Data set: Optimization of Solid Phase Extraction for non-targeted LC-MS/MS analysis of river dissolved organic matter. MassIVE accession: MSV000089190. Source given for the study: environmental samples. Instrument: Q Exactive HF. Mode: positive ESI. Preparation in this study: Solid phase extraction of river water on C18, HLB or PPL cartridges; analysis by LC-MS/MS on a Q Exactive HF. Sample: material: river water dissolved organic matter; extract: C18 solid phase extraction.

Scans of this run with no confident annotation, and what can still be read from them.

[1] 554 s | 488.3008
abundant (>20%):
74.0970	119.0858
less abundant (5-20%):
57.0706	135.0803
Low-mass fragments fit 135.0803 C9H11O+, 119.0858 C9H11+.

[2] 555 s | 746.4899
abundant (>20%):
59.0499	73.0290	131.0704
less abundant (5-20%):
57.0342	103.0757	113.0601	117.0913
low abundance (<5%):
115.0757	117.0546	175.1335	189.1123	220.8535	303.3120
Ion formula probably C35H72NO15+. (p = 0.55).
Peaks:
m/z 131.0704 C6H11O3+
m/z 117.0913 C6H13O2+
m/z 117.0546 C5H9O3+
m/z 113.0601 C6H9O2+
m/z 103.0757 C5H11O2+
m/z 73.0290 C3H5O2+
m/z 59.0499 C3H7O+
m/z 57.0342 C3H5O+

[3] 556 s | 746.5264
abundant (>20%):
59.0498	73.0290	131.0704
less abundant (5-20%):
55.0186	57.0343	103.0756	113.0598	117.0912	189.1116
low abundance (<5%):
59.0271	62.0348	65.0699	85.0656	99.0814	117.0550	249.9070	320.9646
[M+NH4]+ of C36H72O14; best candidate, uncertain: CC(O)COC(C)COC(C)COC(C)COC(C)COC(C)COC(C)COC(C)COC(C)COC(C)COC(C)COCCC(=O)O. (p = 0.67).
Peaks:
m/z 189.1116 C9H17O4+
m/z 131.0704 C6H11O3+
m/z 117.0912 C6H13O2+
m/z 113.0598 C6H9O2+
m/z 103.0756 C5H11O2+
m/z 73.0290 C3H5O2+
m/z 59.0498 C3H7O+
m/z 57.0343 C3H5O+
m/z 55.0186 C3H3O+
Chance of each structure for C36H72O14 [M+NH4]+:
CC(O)COC(C)COC(C)COC(C)COC(C)COC(C)COC(C)COC(C)COC(C)COC(C)COC(C)COCCC(=O)O, p=67%
none of these, p=33%

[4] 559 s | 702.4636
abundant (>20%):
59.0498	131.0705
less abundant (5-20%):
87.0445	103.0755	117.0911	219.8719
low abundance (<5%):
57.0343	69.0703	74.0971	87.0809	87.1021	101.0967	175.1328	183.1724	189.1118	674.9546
Likely formula C33H64O14 ([M+NH4]+, ion C33H68NO14+). Class: Carboxylic acids and derivatives. (p = 0.90).
Peaks:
m/z 175.1328 C9H19O3+
m/z 131.0705 C6H11O3+
m/z 117.0911 C6H13O2+
m/z 103.0755 C5H11O2+
m/z 87.0445 C4H7O2+
m/z 59.0498 C3H7O+

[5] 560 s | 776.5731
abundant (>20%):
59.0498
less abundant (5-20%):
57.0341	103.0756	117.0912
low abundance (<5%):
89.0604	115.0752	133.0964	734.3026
Low-mass fragments fit 117.0912 C6H13O2+, 103.0756 C5H11O2+.

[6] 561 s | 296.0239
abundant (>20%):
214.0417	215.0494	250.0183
Likely Diclofenac, O=C(O)Cc1ccccc1Nc1c(Cl)cccc1Cl (C14H11Cl2NO2, [M+H]+). Class: Benzene and substituted derivatives. (p = 0.80).
Peaks:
m/z 250.0183 C13H10Cl2N+ loss of CH2O2
m/z 215.0494 C13H10ClN+•
m/z 214.0417 C13H9ClN+ loss of CH3ClO2
Chance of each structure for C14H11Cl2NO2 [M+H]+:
Diclofenac, O=C(O)Cc1ccccc1Nc1c(Cl)cccc1Cl, p=80%
2-[3-amino-2-(2,6-dichlorophenyl)phenyl]acetic acid, Nc1cccc(CC(=O)O)c1-c1c(Cl)cccc1Cl, p=5%
none of these, p=15%

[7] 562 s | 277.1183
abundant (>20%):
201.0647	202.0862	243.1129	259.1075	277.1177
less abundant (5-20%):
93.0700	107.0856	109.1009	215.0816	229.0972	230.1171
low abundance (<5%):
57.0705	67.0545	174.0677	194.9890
Likely formula C14H16N2O4 ([M+H]+, ion C14H17N2O4+).

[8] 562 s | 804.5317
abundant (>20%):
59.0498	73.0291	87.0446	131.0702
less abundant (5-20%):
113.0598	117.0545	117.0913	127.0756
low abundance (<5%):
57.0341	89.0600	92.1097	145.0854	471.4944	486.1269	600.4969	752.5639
Low-mass fragments fit 131.0702 C6H11O3+, 127.0756 C7H11O2+, 117.0913 C6H13O2+, 117.0545 C5H9O3+, 113.0598 C6H9O2+, 87.0446 C4H7O2+.

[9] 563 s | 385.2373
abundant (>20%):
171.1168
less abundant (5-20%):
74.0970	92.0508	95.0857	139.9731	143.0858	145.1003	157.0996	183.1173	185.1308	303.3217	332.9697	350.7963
Ranked ion formulas (unconfirmed): C24H33O4+, score 0.54. Under C24H33O4+: fragments: 183.1173 C14H15+, 171.1168 C13H15+, 143.0858 C11H11+, 95.0857 C7H11+.

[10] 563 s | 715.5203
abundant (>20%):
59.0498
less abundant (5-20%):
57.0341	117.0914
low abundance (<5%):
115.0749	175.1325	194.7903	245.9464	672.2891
Likely PPG (12), CC(O)COC(C)COC(C)COC(C)COC(C)COC(C)COC(C)COC(C)COC(C)COC(C)COC(C)COC(C)CO (C36H74O13, [M+H]+). Class: Organooxygen compounds. (p = 0.88).
Peaks:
m/z 117.0914 C6H13O2+
m/z 59.0498 C3H7O+
m/z 57.0341 C3H5O+
Chance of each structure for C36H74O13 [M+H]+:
PPG (12), CC(O)COC(C)COC(C)COC(C)COC(C)COC(C)COC(C)COC(C)COC(C)COC(C)COC(C)COC(C)CO, p=88%
none of these, p=12%

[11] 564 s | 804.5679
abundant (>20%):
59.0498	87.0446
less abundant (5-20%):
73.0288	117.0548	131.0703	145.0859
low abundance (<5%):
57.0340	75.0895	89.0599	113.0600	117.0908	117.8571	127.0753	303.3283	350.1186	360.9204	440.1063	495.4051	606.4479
Low-mass fragments fit 145.0859 C7H13O3+, 131.0703 C6H11O3+, 117.0548 C5H9O3+, 87.0446 C4H7O2+, 73.0288 C3H5O2+.

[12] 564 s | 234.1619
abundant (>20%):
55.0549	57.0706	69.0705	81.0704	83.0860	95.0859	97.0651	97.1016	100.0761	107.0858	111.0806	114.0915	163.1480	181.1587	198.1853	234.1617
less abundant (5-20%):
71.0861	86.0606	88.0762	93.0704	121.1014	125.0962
Ion formula probably C12H25ClNO+. (p = 0.54).
Peaks:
m/z 234.1617 precursor
m/z 198.1853 C12H24NO+ loss of HCl
m/z 125.0962 C8H13O+
m/z 121.1014 C9H13+
m/z 114.0915 C6H12NO+
m/z 111.0806 C7H11O+
m/z 107.0858 C8H11+
m/z 100.0761 C5H10NO+
m/z 97.1016 C7H13+
m/z 97.0651 C6H9O+
m/z 95.0859 C7H11+
m/z 93.0704 C7H9+
m/z 88.0762 C4H10NO+
m/z 86.0606 C4H8NO+
m/z 83.0860 C6H11+
m/z 81.0704 C6H9+
m/z 71.0861 C5H11+
m/z 69.0705 C5H9+
m/z 57.0706 C4H9+
m/z 55.0549 C4H7+
Chance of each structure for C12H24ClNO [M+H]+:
12-chlorododecanamide, NC(=O)CCCCCCCCCCCCl, p=37%
none of these, p=63%

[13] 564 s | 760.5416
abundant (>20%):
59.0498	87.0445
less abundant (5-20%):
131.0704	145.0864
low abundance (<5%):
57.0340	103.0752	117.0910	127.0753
Ion formula probably C37H78NO14+. (p = 0.57).
Peaks:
m/z 145.0864 C7H13O3+
m/z 131.0704 C6H11O3+
m/z 127.0753 C7H11O2+
m/z 117.0910 C6H13O2+
m/z 87.0445 C4H7O2+
m/z 59.0498 C3H7O+

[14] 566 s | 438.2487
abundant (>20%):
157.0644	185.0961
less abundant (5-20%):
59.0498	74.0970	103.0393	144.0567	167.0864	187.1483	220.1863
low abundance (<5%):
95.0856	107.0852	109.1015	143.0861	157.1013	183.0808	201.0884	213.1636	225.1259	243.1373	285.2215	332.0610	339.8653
Likely formula C23H32O7 ([M+NH4]+, ion C23H36NO7+). (p = 0.85).
Peaks:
m/z 243.1373 C16H19O2+
m/z 187.1483 C14H19+
m/z 185.0961 C13H13O+
m/z 183.0808 C13H11O+
m/z 167.0864 C13H11+
m/z 157.1013 C12H13+
m/z 157.0644 C11H9O+
m/z 103.0393 C4H7O3+
m/z 59.0498 C3H7O+

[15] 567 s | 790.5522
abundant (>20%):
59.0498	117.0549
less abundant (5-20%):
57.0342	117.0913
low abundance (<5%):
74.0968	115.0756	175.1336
Low-mass fragments fit 117.0913 C6H13O2+, 117.0549 C5H9O3+.
